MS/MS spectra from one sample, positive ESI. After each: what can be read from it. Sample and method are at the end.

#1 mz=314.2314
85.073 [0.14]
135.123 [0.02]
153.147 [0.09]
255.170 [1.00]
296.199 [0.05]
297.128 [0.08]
Tentative composition C17H32NO4+. A better scan would help confirm this. Observed at 186 s.

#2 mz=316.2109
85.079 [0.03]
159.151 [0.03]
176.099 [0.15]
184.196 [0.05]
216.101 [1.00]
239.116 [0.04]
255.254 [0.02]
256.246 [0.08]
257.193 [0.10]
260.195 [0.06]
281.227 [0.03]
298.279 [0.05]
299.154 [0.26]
Tentative composition C16H30NO5+. A better scan would help confirm this. Observed at 190 s.

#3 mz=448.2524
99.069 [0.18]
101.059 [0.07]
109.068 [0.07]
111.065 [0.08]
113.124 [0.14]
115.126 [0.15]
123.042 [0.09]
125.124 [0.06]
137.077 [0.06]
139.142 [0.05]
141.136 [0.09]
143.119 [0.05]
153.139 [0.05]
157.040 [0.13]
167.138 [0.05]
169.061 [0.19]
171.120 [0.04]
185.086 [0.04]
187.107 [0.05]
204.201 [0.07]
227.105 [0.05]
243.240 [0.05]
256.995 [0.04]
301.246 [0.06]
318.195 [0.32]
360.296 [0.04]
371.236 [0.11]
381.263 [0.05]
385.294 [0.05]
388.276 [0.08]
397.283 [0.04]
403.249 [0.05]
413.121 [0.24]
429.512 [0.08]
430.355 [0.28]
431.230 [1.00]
Tentative composition C21H38NO9+. A better scan would help confirm this. Observed at 192 s.

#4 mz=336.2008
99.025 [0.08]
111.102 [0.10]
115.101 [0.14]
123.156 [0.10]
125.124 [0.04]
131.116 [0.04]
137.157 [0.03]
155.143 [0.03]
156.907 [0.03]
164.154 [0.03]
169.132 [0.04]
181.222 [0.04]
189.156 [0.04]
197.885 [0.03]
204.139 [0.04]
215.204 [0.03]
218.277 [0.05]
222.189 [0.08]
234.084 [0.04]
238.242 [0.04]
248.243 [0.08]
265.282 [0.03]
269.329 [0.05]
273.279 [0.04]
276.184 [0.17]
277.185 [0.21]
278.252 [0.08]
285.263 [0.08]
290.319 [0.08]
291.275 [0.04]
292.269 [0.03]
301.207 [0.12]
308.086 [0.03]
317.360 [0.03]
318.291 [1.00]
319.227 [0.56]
Tentative composition C15H30NO7+. A better scan would help confirm this. Observed at 197 s.

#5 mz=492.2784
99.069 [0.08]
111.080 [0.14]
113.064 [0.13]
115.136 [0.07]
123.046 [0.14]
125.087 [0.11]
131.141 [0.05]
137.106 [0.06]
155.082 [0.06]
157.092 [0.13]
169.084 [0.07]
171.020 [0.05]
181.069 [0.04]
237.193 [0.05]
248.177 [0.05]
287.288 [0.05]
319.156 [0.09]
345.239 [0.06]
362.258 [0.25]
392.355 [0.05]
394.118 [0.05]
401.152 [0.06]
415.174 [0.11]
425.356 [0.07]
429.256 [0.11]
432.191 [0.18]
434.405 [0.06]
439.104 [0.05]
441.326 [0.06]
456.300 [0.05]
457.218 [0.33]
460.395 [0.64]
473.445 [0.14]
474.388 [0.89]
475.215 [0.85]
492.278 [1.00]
The ion is C23H42NO10+. A better scan would help confirm this. Some main peaks are unassigned, so the spectrum may be mixed. Observed at 202 s.

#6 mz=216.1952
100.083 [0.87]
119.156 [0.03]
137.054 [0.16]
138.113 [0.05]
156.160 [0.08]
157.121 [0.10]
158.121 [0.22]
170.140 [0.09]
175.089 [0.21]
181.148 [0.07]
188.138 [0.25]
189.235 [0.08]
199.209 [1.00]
Tentative composition C12H26NO2+. A better scan would help confirm this. Observed at 203 s.

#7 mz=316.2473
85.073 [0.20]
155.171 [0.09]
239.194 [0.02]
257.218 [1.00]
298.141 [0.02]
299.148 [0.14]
Tentative composition C17H34NO4+. A better scan would help confirm this. Observed at 207 s.

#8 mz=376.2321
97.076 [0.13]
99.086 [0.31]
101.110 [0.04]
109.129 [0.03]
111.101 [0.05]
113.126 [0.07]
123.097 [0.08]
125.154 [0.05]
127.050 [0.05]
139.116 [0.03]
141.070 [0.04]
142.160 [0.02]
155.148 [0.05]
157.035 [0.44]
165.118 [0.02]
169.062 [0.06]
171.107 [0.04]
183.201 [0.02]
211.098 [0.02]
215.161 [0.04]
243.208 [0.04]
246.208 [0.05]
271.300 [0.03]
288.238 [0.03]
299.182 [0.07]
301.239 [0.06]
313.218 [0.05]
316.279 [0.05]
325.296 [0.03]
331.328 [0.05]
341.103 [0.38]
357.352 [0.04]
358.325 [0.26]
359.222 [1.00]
Tentative composition C18H34NO7+. A better scan would help confirm this. Some main peaks are unassigned, so the spectrum may be mixed. Observed at 211 s.

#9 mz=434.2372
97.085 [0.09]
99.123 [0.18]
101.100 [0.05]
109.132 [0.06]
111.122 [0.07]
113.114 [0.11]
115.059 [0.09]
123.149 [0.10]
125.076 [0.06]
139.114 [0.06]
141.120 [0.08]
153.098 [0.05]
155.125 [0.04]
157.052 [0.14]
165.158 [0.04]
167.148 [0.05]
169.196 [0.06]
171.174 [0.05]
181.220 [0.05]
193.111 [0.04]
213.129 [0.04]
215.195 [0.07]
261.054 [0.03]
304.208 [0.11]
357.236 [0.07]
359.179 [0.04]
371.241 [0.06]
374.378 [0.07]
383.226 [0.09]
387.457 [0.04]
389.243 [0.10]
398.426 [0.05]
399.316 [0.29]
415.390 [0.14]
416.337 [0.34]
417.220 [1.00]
Tentative composition C20H36NO9+. A better scan would help confirm this. Some main peaks are unassigned, so the spectrum may be mixed. Observed at 212 s.

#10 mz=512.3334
104.107 [0.37] = C5H14NO+
184.073 [1.00] = C5H15NO4P+
258.110 [0.02]
311.257 [0.02]
494.323 [0.11] = C24H49NO7P+ (loss of H2O)
512.333 [0.34] = C24H51NO8P+ (precursor)
Tentatively the lipid LPC 16:0;O (C24H50NO8P, [M+H]+). Estimated probability 0.99. Observed at 223 s.

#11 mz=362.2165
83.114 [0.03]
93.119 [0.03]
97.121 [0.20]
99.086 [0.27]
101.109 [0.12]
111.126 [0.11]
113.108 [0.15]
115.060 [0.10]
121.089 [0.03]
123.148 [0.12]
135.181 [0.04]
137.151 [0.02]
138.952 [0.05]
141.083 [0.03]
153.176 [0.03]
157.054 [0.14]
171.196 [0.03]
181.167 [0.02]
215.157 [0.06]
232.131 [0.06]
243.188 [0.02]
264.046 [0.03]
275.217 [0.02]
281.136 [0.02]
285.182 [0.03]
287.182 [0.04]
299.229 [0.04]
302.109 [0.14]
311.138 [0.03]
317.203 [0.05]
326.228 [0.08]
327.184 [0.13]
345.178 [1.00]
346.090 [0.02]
The ion is C17H32NO7+. A better scan would help confirm this. Observed at 231 s.

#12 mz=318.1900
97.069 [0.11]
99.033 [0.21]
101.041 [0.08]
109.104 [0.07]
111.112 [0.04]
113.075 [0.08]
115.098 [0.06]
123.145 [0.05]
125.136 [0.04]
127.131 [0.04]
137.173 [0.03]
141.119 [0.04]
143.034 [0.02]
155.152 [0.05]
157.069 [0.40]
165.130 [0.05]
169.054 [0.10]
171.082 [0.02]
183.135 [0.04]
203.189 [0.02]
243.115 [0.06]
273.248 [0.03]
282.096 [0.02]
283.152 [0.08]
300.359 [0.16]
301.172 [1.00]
The ion is C15H28NO6+. A better scan would help confirm this. Some main peaks are unassigned, so the spectrum may be mixed. Observed at 233 s.

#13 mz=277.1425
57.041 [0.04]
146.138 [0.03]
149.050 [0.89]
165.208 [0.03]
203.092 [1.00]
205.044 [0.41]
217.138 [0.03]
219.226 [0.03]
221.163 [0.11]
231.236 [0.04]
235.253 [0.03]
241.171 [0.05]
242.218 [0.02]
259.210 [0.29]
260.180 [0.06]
Tentative composition C16H21O4+. A better scan would help confirm this. Some main peaks are unassigned, so the spectrum may be mixed. Observed at 234 s.

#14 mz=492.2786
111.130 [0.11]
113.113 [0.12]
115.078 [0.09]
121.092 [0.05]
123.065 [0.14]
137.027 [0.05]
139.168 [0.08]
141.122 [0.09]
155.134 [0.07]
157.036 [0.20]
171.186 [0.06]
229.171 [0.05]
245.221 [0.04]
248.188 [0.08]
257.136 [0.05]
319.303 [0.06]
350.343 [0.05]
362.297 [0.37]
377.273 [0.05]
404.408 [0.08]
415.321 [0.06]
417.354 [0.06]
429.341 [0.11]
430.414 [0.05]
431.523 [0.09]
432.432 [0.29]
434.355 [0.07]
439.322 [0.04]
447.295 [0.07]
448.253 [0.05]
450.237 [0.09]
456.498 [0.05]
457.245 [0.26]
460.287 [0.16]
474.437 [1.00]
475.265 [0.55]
The ion is C23H42NO10+. A better scan would help confirm this. Observed at 241 s.

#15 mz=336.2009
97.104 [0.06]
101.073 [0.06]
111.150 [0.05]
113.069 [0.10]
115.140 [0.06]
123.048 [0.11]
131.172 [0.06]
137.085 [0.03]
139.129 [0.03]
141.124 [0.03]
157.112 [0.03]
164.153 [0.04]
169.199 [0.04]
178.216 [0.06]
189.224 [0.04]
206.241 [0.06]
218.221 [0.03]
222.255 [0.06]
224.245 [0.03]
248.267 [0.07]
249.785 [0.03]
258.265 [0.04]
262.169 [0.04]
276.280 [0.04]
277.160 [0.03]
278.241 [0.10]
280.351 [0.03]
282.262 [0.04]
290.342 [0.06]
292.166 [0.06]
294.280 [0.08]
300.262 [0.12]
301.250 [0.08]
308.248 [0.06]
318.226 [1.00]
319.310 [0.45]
Tentative composition C15H30NO7+. This ion alone may not settle the call. Observed at 242 s.

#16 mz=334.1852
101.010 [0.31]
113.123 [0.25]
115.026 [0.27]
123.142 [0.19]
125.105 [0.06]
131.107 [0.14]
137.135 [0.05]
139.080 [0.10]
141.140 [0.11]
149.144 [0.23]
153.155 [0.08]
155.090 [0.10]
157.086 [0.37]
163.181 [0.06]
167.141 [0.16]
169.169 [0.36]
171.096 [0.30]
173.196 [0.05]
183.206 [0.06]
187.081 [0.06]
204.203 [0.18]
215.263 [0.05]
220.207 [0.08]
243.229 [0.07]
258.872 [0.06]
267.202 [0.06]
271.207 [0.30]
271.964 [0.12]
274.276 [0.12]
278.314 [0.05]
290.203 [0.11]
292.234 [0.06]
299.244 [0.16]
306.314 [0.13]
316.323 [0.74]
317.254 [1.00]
The ion is C15H28NO7+. A better scan would help confirm this. Observed at 244 s.

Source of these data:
Sample origin: Homo sapiens
Instrument: LTQ Velos ETD
Method: LC-MS/MS lipidomics positive mode
Material: blood plasma
Clinical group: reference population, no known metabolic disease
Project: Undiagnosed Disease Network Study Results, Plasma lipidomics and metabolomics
